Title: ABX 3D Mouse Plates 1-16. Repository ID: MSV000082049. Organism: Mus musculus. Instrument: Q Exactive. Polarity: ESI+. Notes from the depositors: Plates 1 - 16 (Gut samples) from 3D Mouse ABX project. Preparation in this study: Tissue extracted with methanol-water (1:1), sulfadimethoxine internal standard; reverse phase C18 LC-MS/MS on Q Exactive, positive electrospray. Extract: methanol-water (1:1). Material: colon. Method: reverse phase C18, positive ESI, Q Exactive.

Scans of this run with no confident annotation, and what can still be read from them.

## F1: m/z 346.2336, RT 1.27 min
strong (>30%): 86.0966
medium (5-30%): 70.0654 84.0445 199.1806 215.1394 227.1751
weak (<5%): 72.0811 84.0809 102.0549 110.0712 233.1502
Tentatively Leu-Leu-Thr, CC(C)CC(N)C(=O)NC(CC(C)C)C(=O)NC(C(=O)O)C(C)O or a related isomer (C16H31N3O5, [M+H]+).
Fragment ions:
70.0654 = C4H8N+
72.0811 = C4H10N+
84.0445 = C4H6NO+
86.0966 = C5H12N+
110.0712 = C5H8N3+
199.1806 = C11H23N2O+
215.1394 = C10H19N2O3+
227.1751 = C12H23N2O2+
233.1502 = C10H21N2O4+

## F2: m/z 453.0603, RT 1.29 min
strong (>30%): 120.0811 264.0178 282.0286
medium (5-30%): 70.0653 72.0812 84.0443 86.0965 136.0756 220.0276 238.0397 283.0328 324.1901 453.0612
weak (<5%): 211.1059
Tentative formulas, best first: C18H17N2O10S+, score 0.71. If right, neutral C18H16N2O10S, [M+H]+. Under C18H17N2O10S+: assigned ions: 282.0286 C8H12NO8S+, 264.0178 C8H10NO7S+, 220.0276 C7H10NO5S+, 136.0756 C8H10NO+, 120.0811 C8H10N+, 84.0443 C4H6NO+, 72.0812 C4H10N+, 70.0653 C4H8N+. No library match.

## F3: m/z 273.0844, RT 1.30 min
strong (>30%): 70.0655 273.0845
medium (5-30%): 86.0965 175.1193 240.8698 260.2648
Best ion formula, uncertain: C12H14N2NaO4+.

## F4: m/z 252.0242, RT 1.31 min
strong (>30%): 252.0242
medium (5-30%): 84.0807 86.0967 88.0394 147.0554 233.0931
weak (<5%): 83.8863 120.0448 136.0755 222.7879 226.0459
Fragments with one fitting formula: 88.0394 C3H6NO2+. Formula: undetermined. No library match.

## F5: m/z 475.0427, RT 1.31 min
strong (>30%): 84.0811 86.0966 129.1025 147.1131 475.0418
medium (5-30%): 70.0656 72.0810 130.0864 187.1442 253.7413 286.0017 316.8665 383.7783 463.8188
Fragments with one fitting formula: 147.1131 C6H15N2O2+, 130.0864 C6H12NO2+, 129.1025 C6H13N2O+, 86.0966 C5H12N+, 84.0811 C5H10N+, 72.0810 C4H10N+, 70.0656 C4H8N+. Tentative formulas, best first: C13H20N2O13PS+, score 0.37. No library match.

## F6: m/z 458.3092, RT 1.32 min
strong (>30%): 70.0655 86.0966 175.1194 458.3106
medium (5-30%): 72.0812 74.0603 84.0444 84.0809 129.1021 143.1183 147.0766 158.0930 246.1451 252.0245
Ion C20H40N7O5+, likely [M+H]+ of C20H39N7O5; structure open. This scan alone may not settle the call.
Fragment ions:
70.0655 = C4H8N+
72.0812 = C4H10N+
74.0603 = C3H8NO+
84.0444 = C4H6NO+
84.0809 = C5H10N+
86.0966 = C5H12N+
129.1021 = C6H13N2O+
143.1183 = C7H15N2O+
147.0766 = C5H11N2O3+
158.0930 = C6H12N3O2+
175.1194 = C6H15N4O2+
246.1451 = C10H20N3O4+
458.3106 = C20H40N7O5+ (precursor)

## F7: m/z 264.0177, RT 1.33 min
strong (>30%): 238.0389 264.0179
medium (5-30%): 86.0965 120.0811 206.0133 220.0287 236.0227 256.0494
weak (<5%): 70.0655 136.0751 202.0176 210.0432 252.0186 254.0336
Mass differences fit CO to 236.0227, CO2 to 220.0287. Fragments with one fitting formula: 70.0655 C4H8N+. Formula: undetermined. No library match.

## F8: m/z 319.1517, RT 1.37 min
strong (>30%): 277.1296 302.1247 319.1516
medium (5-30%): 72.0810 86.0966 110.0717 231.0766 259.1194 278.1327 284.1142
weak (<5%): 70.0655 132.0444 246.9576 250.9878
Best ion formula, uncertain: C14H19N6O3+.
Fragment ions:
70.0655 = C4H8N+
72.0810 = C4H10N+
86.0966 = C5H12N+
110.0717 = C5H8N3+
231.0766 = C12H11N2O3+ loss of C2H8N4
259.1194 = C13H15N4O2+ loss of CH4N2O
277.1296 = C13H17N4O3+ loss of CH2N2
284.1142 = C14H14N5O2+ loss of H2O + NH3
302.1247 = C14H16N5O3+ loss of NH3
319.1516 = C14H19N6O3+ (precursor)

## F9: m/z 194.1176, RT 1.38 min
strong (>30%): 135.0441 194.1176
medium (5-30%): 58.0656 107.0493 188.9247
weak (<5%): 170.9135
[M]+ of C11H16NO2; best candidate, uncertain: (4-carboxyphenyl)methyl-trimethylazanium, C[N+](C)(C)Cc1ccc(C(=O)O)cc1.
Possible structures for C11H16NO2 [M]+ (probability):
(4-carboxyphenyl)methyl-trimethylazanium, C[N+](C)(C)Cc1ccc(C(=O)O)cc1 (58%)
(3-carboxyphenyl)methyl-trimethylazanium, C[N+](C)(C)Cc1cccc(C(=O)O)c1 (6%)
something else (36%)
Fragment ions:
58.0656 = C3H8N+
107.0493 = C7H7O+ loss of C4H9NO
135.0441 = C8H7O2+ loss of C3H9N
194.1176 = C11H16NO2+ (precursor)

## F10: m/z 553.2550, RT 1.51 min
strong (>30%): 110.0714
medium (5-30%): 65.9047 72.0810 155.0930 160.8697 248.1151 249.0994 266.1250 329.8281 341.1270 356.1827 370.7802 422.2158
Best ion formula, uncertain: C23H37N8O6S+.
Fragment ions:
72.0810 = C4H10N+
110.0714 = C5H8N3+
155.0930 = C6H11N4O+
248.1151 = C11H14N5O2+
249.0994 = C11H13N4O3+
266.1250 = C11H16N5O3+
422.2158 = C18H28N7O5+

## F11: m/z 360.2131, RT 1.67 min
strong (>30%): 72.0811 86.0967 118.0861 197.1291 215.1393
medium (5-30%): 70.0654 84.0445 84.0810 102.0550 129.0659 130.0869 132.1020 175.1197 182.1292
Tentatively Glu-Ile-Val, CCC(C)C(NC(=O)C(N)CCC(=O)O)C(=O)NC(C(=O)O)C(C)C or a related isomer (C16H29N3O6, [M+H]+).
Possible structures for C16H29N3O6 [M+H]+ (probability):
Glu-Ile-Val, CCC(C)C(NC(=O)C(N)CCC(=O)O)C(=O)NC(C(=O)O)C(C)C (34%)
Glu-Leu-Val, CC(C)CC(NC(=O)C(N)CCC(=O)O)C(=O)NC(C(=O)O)C(C)C (9%)
something else (57%)
Fragment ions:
70.0654 = C4H8N+
72.0811 = C4H10N+
84.0445 = C4H6NO+
84.0810 = C5H10N+
86.0967 = C5H12N+
102.0550 = C4H8NO2+
118.0861 = C5H12NO2+
129.0659 = C5H9N2O2+
130.0869 = C6H12NO2+
132.1020 = C6H14NO2+
182.1292 = C9H16N3O+
197.1291 = C10H17N2O2+
215.1393 = C10H19N2O3+

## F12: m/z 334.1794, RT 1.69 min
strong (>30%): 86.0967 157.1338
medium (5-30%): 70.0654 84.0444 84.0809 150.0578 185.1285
Tentatively Ala-Leu-Met, CSCCC(NC(=O)C(CC(C)C)NC(=O)C(C)N)C(=O)O or a related isomer (C14H27N3O4S, [M+H]+).
Possible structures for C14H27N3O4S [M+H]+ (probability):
Ala-Leu-Met, CSCCC(NC(=O)C(CC(C)C)NC(=O)C(C)N)C(=O)O (20%)
Ala-Ile-Met, CCC(C)C(NC(=O)C(C)N)C(=O)NC(CCSC)C(=O)O (12%)
something else (68%)
Fragment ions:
70.0654 = C4H8N+
84.0444 = C4H6NO+
84.0809 = C5H10N+
86.0967 = C5H12N+
150.0578 = C5H12NO2S+
157.1338 = C8H17N2O+
185.1285 = C9H17N2O2+

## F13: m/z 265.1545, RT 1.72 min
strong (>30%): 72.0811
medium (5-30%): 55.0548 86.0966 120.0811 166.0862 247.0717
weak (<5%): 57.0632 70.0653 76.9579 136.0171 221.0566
[M+H]+ of C14H20N2O3; probably Valylphenylalanine, CC(C)C(N)C(=O)NC(Cc1ccccc1)C(=O)O or a near isomer.
Possible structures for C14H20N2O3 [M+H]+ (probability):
Valylphenylalanine, CC(C)C(N)C(=O)NC(Cc1ccccc1)C(=O)O (75%)
something else (25%)
Fragment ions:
55.0548 = C4H7+
72.0811 = C4H10N+
86.0966 = C5H12N+
120.0811 = C8H10N+
166.0862 = C9H12NO2+ loss of C5H9NO

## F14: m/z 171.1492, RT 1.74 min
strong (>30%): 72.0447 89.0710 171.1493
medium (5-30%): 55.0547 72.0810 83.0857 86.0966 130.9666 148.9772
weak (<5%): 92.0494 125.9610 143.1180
Ion C9H19N2O+, likely [M+H]+ of C9H18N2O; structure open.
Possible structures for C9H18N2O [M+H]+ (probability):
3-Cyclohexyl-1,1-dimethylurea, CN(C)C(=O)NC1CCCCC1 (28%)
something else (72%)
Fragment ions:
55.0547 = C4H7+
72.0447 = C3H6NO+ loss of C6H13N
72.0810 = C4H10N+ loss of C5H9NO
83.0857 = C6H11+ loss of C3H8N2O
86.0966 = C5H12N+ loss of C4H7NO
89.0710 = C3H9N2O+ loss of C6H10
171.1493 = C9H19N2O+ (precursor)

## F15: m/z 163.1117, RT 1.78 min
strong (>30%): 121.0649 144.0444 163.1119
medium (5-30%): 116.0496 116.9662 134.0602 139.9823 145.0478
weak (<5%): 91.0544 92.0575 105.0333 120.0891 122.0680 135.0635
Ion C11H15O+, likely [M+H]+ of C11H14O; structure open.
Possible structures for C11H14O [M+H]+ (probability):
4'-Isopropylacetophenone, CC(=O)c1ccc(C(C)C)cc1 (44%)
something else (56%)
Fragment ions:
121.0649 = C8H9O+ loss of C3H6
163.1119 = C11H15O+ (precursor)
